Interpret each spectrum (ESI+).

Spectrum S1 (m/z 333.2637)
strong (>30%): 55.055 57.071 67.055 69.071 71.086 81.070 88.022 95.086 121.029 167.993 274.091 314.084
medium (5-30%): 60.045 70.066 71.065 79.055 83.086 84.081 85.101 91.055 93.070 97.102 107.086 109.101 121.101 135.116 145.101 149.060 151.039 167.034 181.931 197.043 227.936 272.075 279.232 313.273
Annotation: Losses from the precursor: 3 H2O to 279.232. Fragments with one fitting formula: 109.101 C8H13+, 107.086 C8H11+, 97.102 C7H13+, 95.086 C7H11+, 93.070 C7H9+, 91.055 C7H7+, 85.101 C6H13+, 84.081 C5H10N+, 83.086 C6H11+, 81.070 C6H9+, 79.055 C6H7+, 70.066 C4H8N+, 69.071 C5H9+, 67.055 C5H7+, 57.071 C4H9+. Eluted at 166 s.

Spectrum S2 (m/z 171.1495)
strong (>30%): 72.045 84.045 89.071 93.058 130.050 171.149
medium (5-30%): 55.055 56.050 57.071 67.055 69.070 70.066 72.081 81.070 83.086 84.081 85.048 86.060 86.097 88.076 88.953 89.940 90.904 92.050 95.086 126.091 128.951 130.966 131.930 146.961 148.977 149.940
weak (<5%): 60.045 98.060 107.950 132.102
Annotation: Ion formula probably C9H19N2O+. (p = 0.57). Eluted at 167 s.
Fragment ions: 55.055 C4H7+; 56.050 C3H6N+; 57.071 C4H9+; 60.045 C2H6NO+; 67.055 C5H7+; 69.070 C5H9+; 70.066 C4H8N+; 72.045 C3H6NO+ (loss of C6H13N); 72.081 C4H10N+ (loss of C5H9NO); 81.070 C6H9+ (loss of C3H10N2O); 83.086 C6H11+ (loss of C3H8N2O); 84.045 C4H6NO+ (loss of C5H13N); 84.081 C5H10N+ (loss of C4H9NO); 86.060 C4H8NO+ (loss of C5H11N); 86.097 C5H12N+ (loss of C4H7NO); 88.076 C4H10NO+ (loss of C5H9N); 89.071 C3H9N2O+ (loss of C6H10); 92.050 C6H6N+ (loss of C3H13NO); 93.058 C6H7N+•; 95.086 C7H11+ (loss of C2H8N2O); 98.060 C5H8NO+ (loss of C4H11N); 126.091 C7H12NO+ (loss of C2H7N); 171.149 precursor

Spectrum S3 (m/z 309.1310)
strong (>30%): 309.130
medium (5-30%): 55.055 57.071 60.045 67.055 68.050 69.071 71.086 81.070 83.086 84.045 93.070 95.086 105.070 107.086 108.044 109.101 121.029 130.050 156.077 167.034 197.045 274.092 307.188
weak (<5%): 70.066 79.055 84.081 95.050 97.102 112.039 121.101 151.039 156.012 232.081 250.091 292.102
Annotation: Fragments with one fitting formula: 112.039 C5H6NO2+, 109.101 C8H13+, 108.044 C6H6NO+, 107.086 C8H11+, 105.070 C8H9+, 97.102 C7H13+, 95.086 C7H11+, 95.050 C6H7O+, 93.070 C7H9+, 84.081 C5H10N+, 84.045 C4H6NO+, 83.086 C6H11+, 81.070 C6H9+, 79.055 C6H7+, 71.086 C5H11+, 70.066 C4H8N+, 69.071 C5H9+, 68.050 C4H6N+, 67.055 C5H7+, 60.045 C2H6NO+. Eluted at 172 s.

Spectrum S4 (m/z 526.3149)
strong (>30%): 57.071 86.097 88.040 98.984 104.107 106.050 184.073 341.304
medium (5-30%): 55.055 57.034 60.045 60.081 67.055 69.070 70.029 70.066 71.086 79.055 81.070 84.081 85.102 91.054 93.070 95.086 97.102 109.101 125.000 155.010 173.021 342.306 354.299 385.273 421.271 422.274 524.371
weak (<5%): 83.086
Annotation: Ion formula probably C24H49NO9P+. Likely class: Glycerophospholipids. (p = 0.85). Eluted at 164 s.
Fragment ions: 55.055 C4H7+; 57.034 C3H5O+; 57.071 C4H9+; 60.045 C2H6NO+; 60.081 C3H10N+; 67.055 C5H7+; 69.070 C5H9+; 70.029 C3H4NO+; 70.066 C4H8N+; 71.086 C5H11+; 79.055 C6H7+; 81.070 C6H9+; 83.086 C6H11+; 84.081 C5H10N+; 85.102 C6H13+; 86.097 C5H12N+; 88.040 C3H6NO2+; 91.054 C7H7+; 93.070 C7H9+; 95.086 C7H11+; 97.102 C7H13+; 98.984 H4O4P+; 104.107 C5H14NO+; 106.050 C3H8NO3+; 109.101 C8H13+; 125.000 C2H6O4P+; 155.010 C3H8O5P+; 173.021 C3H10O6P+; 184.073 C5H15NO4P+; 385.273 C18H42O6P+

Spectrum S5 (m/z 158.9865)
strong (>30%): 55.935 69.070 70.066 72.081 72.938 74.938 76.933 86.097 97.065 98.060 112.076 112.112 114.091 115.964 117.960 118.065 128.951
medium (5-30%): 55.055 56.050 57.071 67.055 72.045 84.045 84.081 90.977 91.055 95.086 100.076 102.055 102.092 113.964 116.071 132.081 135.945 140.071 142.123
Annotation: Likely inorganic or metal-containing ion. A better scan would help confirm this. (p = 0.78). Eluted at 161 s.

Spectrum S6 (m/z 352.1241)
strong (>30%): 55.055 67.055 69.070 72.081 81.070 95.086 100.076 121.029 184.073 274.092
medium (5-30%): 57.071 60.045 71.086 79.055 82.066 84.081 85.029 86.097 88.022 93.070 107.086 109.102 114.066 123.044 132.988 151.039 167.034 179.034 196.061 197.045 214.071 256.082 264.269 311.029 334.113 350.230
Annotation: Losses from the precursor: H2O to 334.113. Fragments with one fitting formula: 123.044 C7H7O2+, 114.066 C4H8N3O+, 109.102 C8H13+, 107.086 C8H11+, 100.076 C5H10NO+, 95.086 C7H11+, 93.070 C7H9+, 86.097 C5H12N+, 85.029 C4H5O2+, 84.081 C5H10N+, 82.066 C5H8N+, 81.070 C6H9+, 79.055 C6H7+, 72.081 C4H10N+, 71.086 C5H11+, 69.070 C5H9+, 67.055 C5H7+. Eluted at 171 s.

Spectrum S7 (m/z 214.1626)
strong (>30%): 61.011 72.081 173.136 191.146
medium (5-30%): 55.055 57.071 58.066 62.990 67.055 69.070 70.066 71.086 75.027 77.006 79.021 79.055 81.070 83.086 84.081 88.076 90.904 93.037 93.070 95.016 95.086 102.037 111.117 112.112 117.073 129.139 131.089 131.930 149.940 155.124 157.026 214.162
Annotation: Ion formula probably C12H24NS+. The call may need more than this one scan. (p = 0.67). Eluted at 169 s.
Fragment ions: 55.055 C4H7+; 57.071 C4H9+; 58.066 C3H8N+; 61.011 C2H5S+; 67.055 C5H7+; 69.070 C5H9+; 70.066 C4H8N+; 71.086 C5H11+; 72.081 C4H10N+; 75.027 C3H7S+; 79.055 C6H7+; 81.070 C6H9+; 83.086 C6H11+; 84.081 C5H10N+; 93.070 C7H9+; 95.086 C7H11+; 102.037 C4H8NS+; 111.117 C8H15+; 112.112 C7H14N+; 117.073 C6H13S+ (loss of C6H11N); 131.089 C7H15S+ (loss of C5H9N); 173.136 C10H21S+ (loss of C2H3N); 214.162 precursor

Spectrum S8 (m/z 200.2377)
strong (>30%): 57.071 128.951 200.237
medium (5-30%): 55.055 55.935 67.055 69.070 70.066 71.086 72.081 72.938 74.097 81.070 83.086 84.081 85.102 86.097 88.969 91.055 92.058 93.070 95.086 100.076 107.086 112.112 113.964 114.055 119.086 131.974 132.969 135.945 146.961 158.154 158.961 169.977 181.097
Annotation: Ion formula probably C13H30N+. Eluted at 166 s.

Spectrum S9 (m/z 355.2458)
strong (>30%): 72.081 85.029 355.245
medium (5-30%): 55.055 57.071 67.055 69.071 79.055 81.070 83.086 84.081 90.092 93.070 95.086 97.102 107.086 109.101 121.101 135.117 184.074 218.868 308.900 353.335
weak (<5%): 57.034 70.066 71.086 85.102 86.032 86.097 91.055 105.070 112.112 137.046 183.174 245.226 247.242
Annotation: Fragments with one fitting formula: 135.117 C10H15+, 112.112 C7H14N+, 109.101 C8H13+, 107.086 C8H11+, 105.070 C8H9+, 97.102 C7H13+, 95.086 C7H11+, 93.070 C7H9+, 90.092 C4H12NO+, 85.029 C4H5O2+, 84.081 C5H10N+, 83.086 C6H11+, 81.070 C6H9+, 79.055 C6H7+, 72.081 C4H10N+, 70.066 C4H8N+, 69.071 C5H9+, 57.071 C4H9+, 55.055 C4H7+. Eluted at 165 s.

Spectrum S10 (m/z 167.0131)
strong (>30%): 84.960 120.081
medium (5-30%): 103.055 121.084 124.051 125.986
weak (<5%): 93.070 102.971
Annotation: Likely inorganic or metal-containing ion. A better scan would help confirm this. (p = 0.78). Eluted at 165 s.

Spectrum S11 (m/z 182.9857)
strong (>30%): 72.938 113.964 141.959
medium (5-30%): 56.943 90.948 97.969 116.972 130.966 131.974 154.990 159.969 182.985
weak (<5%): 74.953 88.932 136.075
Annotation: Likely inorganic or metal-containing ion. (p = 0.80). Eluted at 167 s.

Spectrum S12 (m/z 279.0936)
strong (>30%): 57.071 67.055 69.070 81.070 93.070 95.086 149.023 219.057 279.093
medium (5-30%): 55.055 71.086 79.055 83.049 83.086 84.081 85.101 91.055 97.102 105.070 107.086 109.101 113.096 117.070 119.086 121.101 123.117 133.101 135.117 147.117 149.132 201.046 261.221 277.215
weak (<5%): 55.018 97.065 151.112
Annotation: Losses from the precursor: C6H6 to 201.046. Fragments with one fitting formula: 113.096 C7H13O+, 97.102 C7H13+, 95.086 C7H11+, 93.070 C7H9+, 91.055 C7H7+, 85.101 C6H13+, 84.081 C5H10N+, 83.049 C5H7O+, 81.070 C6H9+, 79.055 C6H7+, 71.086 C5H11+, 69.070 C5H9+, 67.055 C5H7+, 57.071 C4H9+. Ranked ion formulas (unconfirmed): C8H15N4O7+ 0.27. Eluted at 165 s.

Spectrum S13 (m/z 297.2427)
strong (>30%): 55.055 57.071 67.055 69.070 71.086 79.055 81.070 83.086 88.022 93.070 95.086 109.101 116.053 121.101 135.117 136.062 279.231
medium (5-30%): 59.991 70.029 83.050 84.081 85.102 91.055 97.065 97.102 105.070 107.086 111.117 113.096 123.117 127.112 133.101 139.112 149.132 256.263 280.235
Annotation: Fragments with one fitting formula: 139.112 C9H15O+, 135.117 C10H15+, 127.112 C8H15O+, 123.117 C9H15+, 113.096 C7H13O+, 111.117 C8H15+, 109.101 C8H13+, 107.086 C8H11+, 97.102 C7H13+, 97.065 C6H9O+, 95.086 C7H11+, 93.070 C7H9+, 91.055 C7H7+, 85.102 C6H13+, 84.081 C5H10N+, 83.086 C6H11+, 83.050 C5H7O+, 81.070 C6H9+, 79.055 C6H7+, 71.086 C5H11+, 70.029 C3H4NO+, 69.070 C5H9+, 67.055 C5H7+, 55.055 C4H7+. Eluted at 165 s.

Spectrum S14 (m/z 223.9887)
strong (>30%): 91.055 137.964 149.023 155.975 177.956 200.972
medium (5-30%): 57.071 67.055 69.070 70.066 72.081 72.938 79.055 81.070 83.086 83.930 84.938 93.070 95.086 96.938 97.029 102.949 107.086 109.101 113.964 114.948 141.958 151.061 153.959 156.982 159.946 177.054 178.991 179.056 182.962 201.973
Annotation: Likely inorganic or metal-containing ion. A better scan would help confirm this. (p = 0.78). Eluted at 168 s.

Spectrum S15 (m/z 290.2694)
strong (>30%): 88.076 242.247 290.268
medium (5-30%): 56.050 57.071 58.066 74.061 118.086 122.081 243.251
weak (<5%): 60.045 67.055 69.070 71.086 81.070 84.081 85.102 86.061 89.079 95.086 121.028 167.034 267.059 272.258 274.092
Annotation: Ion C16H36NO3+, likely [M+H]+ of C16H35NO3; structure open. Likely class: Organonitrogen compounds. (p = 0.89). Eluted at 162 s.
Fragment ions: 56.050 C3H6N+; 57.071 C4H9+; 58.066 C3H8N+; 60.045 C2H6NO+; 69.070 C5H9+; 71.086 C5H11+; 74.061 C3H8NO+; 86.061 C4H8NO+; 88.076 C4H10NO+; 118.086 C5H12NO2+; 122.081 C4H12NO3+; 242.247 C15H32NO+ (loss of CH4O2); 272.258 C16H34NO2+ (loss of H2O); 290.268 precursor
Candidates for C16H35NO3 [M+H]+, with the chance of each: N,N-bis(2-hydroxyethyl)dodecan-1-amine oxide, CCCCCCCCCCCC[N+]([O-])(CCO)CCO 49%; other 51%

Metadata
Instrument: Q Exactive Plus
Study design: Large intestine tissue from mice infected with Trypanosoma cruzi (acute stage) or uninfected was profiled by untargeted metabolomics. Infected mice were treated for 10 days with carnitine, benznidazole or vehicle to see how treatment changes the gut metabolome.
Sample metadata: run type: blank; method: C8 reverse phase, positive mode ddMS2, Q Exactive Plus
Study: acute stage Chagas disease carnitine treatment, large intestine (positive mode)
